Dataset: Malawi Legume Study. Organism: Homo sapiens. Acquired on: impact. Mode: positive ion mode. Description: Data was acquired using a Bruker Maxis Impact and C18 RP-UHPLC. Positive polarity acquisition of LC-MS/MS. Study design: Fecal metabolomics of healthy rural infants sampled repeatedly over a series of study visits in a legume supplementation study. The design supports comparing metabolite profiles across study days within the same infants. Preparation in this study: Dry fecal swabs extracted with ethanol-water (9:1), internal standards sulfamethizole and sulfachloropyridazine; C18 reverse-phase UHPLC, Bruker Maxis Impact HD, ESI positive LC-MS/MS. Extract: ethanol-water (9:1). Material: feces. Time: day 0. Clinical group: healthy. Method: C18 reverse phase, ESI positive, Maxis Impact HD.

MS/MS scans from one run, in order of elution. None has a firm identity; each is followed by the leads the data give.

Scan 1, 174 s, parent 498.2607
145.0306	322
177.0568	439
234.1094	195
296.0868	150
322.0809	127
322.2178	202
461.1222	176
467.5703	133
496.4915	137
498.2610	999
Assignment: Fragments: 322.2178 C22H28NO+, 296.0868 C12H14N3O6+. Tentatively Di-feruloyl-spermidine, COc1cc(C=CC(=O)NCCCCNCCCNC(=O)C=Cc2ccc(O)c(OC)c2)ccc1O or a related isomer (C27H35N3O6, [M+H]+).

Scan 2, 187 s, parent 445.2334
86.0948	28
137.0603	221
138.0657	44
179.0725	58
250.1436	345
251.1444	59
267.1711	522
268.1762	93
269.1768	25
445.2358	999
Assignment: Fragment formulas: 267.1711 C14H23N2O3+, 250.1436 C14H20NO3+, 137.0603 C8H9O2+. Tentatively JBIR-94, COc1cc(CCC(=O)NCCCCNC(=O)CCc2ccc(O)c(OC)c2)ccc1O (C24H32N2O6, [M+H]+). (p = 0.64).
Structure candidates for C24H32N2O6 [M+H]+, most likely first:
- JBIR-94, COc1cc(CCC(=O)NCCCCNC(=O)CCc2ccc(O)c(OC)c2)ccc1O, p=0.64
- something else, p=0.36

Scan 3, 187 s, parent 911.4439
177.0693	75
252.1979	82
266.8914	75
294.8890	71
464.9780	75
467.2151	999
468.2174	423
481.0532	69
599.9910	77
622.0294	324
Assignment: Tentatively JBIR-94, COc1cc(CCC(=O)NCCCCNC(=O)CCc2ccc(O)c(OC)c2)ccc1O (C24H32N2O6, [2M+Na]+). This ion alone may not settle the call. (p = 0.61)

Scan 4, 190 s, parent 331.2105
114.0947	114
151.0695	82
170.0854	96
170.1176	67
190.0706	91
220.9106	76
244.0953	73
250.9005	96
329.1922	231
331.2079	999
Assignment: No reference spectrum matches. No formula scored well. Low-mass fragments fit 170.1176 C9H16NO2+.

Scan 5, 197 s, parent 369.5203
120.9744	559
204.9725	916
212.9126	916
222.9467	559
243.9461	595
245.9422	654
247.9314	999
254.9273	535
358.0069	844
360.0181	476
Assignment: Likely inorganic or metal-containing ion. (p = 0.65)

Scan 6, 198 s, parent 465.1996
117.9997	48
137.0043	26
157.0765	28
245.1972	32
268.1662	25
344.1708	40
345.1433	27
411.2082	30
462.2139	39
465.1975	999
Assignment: Tentative composition C24H30N2NaO6+. This ion alone may not settle the call.

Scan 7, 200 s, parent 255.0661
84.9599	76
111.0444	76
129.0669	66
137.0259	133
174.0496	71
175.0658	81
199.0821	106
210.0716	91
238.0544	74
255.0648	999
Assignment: Tentative composition C15H11O4+. A better scan would help confirm this.

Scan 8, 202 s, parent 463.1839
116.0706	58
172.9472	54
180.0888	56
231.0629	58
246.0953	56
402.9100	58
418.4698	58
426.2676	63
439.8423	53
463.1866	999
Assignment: Tentative composition C24H28N2NaO6+. A better scan would help confirm this.

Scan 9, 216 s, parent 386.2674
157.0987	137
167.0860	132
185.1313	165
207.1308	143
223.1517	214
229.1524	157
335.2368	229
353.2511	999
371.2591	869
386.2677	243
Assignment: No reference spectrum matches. No formula scored well.

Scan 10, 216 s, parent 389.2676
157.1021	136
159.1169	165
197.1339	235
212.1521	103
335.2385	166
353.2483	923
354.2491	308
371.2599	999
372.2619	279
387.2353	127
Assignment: The ion is C24H37O4+. Class: Steroids and steroid derivatives. A better scan would help confirm this. (p = 0.98).
Structure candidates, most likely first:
- 3,12-Diketocholanic acid, CC(CCC(=O)O)C1CCC2C3CCC4CC(=O)CCC4(C)C3CC(=O)C12C as [M+H]+, p=0.24
- 7alpha-hydroxy-3-oxochol-4-en-24-oate, CC(CCC(=O)O)C1CCC2C3C(O)CC4=CC(=O)CCC4(C)C3CCC12C as [M+H]+, p=0.03
- 3beta,7alpha,12alpha-Trihydroxychol-5-en-24-oic Acid, CC(CCC(=O)O)C1CCC2C3C(O)C=C4CC(O)CCC4(C)C3CC(O)C12C as [M+H-H2O]+, p=0.03
- something else, p=0.70

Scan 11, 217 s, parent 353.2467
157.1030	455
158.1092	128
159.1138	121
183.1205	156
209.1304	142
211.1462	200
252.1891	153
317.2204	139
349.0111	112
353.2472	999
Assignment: Tentative composition C24H33O2+. A better scan would help confirm this.

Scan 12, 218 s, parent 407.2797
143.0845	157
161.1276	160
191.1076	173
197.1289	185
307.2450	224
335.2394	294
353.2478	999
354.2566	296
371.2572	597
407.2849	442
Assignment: Fragments: 371.2572 C24H35O3+, 353.2478 C24H33O2+, 143.0845 C11H11+. Likely formula C24H38O5 ([M+H]+, ion C24H39O5+). (p = 0.71).
Structure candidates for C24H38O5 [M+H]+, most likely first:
- 7-Ketodeoxycholic acid, CC(CCC(=O)O)C1CCC2C3C(=O)CC4CC(O)CCC4(C)C3CC(O)C12C, p=0.07
- 3alpha,12beta-Dihydroxy-11-oxo-5beta-cholan-24-oic Acid, CC(CCC(=O)O)C1CCC2C3CCC4CC(O)CCC4(C)C3C(=O)C(O)C12C, p=0.05
- 3-alpha-7-beta-12-keto, CC(CCC(=O)O)C1CCC2C3C(O)CC4CC(O)CCC4(C)C3CC(=O)C12C, p=0.04
- something else, p=0.84

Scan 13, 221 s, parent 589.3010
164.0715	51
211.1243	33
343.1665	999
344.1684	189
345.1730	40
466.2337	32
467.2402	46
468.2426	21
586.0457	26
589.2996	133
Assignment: Tentatively C=CC1=C(C)C(CC2=NC(=Cc3[nH]c(CC4NC(=O)C(C)=C4CC)c(C)c3CCC(=O)O)C(CCC(=O)O)=C2C)NC1=O (C33H40N4O6, [M+H]+). (p = 0.61).
Structure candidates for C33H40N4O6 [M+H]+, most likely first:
- C=CC1=C(C)C(CC2=NC(=Cc3[nH]c(CC4NC(=O)C(C)=C4CC)c(C)c3CCC(=O)O)C(CCC(=O)O)=C2C)NC1=O, p=0.61
- something else, p=0.39

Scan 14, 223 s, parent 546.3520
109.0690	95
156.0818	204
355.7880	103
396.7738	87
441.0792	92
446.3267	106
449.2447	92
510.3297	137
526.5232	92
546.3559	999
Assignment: The ion is C30H48N3O6+. A better scan would help confirm this.

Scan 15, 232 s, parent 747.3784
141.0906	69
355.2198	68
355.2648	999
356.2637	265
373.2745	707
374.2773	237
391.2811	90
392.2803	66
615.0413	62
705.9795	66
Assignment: Tentative composition C36H59O16+. A better scan would help confirm this. (p = 0.88)

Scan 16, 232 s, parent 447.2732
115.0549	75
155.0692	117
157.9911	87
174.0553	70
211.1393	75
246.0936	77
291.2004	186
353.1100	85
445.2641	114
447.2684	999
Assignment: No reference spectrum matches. No formula scored well. Low-mass fragments fit 115.0549 C9H7+.

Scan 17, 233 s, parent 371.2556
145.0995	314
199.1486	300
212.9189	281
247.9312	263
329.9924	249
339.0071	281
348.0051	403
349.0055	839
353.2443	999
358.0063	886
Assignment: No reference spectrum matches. No formula scored well. Mass differences fit H2O to 353.2443.

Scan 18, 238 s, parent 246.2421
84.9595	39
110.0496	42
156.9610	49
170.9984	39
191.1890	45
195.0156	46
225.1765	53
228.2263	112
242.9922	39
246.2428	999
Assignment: Tentative composition C14H32NO2+. A better scan would help confirm this.

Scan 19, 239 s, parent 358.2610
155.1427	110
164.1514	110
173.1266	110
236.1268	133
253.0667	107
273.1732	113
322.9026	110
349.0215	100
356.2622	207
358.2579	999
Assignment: Tentative composition C19H36NO5+. A better scan would help confirm this.

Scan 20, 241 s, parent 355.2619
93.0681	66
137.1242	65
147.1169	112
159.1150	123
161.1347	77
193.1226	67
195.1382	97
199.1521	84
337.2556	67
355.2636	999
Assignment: The ion is C24H35O2+. A better scan would help confirm this.

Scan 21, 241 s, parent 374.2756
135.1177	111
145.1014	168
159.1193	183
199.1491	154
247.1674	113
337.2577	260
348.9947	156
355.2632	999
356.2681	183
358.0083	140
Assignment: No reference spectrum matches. No formula scored well. Low-mass fragments fit 145.1014 C11H13+.

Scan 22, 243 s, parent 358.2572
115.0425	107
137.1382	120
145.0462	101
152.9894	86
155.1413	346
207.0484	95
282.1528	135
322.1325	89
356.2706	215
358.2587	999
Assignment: Tentative composition C19H36NO5+. A better scan would help confirm this.

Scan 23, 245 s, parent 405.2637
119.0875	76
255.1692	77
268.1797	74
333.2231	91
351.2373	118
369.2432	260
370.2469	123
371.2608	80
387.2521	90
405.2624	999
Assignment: The ion is C24H37O5+.

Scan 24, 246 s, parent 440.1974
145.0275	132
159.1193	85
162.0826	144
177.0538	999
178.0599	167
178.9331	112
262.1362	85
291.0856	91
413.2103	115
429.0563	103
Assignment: Fragments: 177.0538 C10H9O3+, 145.0275 C9H5O2+. Tentative composition C27H26N3O3+. (p = 0.57)

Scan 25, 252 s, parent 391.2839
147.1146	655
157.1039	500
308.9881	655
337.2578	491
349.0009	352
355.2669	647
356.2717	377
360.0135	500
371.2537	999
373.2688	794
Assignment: Tentative composition C24H39O4+. Much of the strong signal is not assigned to this ion.

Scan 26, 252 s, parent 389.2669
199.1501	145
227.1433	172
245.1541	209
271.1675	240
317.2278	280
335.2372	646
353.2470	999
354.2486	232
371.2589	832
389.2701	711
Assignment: The ion is C24H37O4+. A better scan would help confirm this. (p = 0.96).
Structure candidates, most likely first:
- 3,12-Diketocholanic acid, CC(CCC(=O)O)C1CCC2C3CCC4CC(=O)CCC4(C)C3CC(=O)C12C as [M+H]+, p=0.16
- 7-Ketodeoxycholic acid, CC(CCC(=O)O)C1CCC2C3C(=O)CC4CC(O)CCC4(C)C3CC(O)C12C as [M+H-H2O]+, p=0.05
- something else, p=0.79

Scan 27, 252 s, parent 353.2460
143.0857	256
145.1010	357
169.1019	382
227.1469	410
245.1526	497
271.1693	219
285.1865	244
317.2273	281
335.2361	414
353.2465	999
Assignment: Tentative composition C24H33O2+. A better scan would help confirm this. (p = 0.90)

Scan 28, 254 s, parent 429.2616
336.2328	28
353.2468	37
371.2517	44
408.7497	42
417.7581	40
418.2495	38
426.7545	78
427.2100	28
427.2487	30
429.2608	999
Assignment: Tentative composition C24H38NaO5+. A better scan would help confirm this.

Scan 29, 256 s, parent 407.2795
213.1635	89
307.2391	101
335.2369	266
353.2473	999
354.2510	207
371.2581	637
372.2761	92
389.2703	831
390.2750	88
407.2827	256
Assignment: The ion is C24H39O5+. A better scan would help confirm this. (p = 0.98).
Structure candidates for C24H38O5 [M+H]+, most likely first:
- 3-alpha-7-beta-12-keto, CC(CCC(=O)O)C1CCC2C3C(O)CC4CC(O)CCC4(C)C3CC(=O)C12C, p=0.06
- 7-Ketodeoxycholic acid, CC(CCC(=O)O)C1CCC2C3C(=O)CC4CC(O)CCC4(C)C3CC(O)C12C, p=0.04
- something else, p=0.90

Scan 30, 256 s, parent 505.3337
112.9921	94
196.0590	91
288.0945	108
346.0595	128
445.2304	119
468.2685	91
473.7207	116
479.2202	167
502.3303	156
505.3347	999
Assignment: Tentative composition C24H50NaO9+. This ion alone may not settle the call.
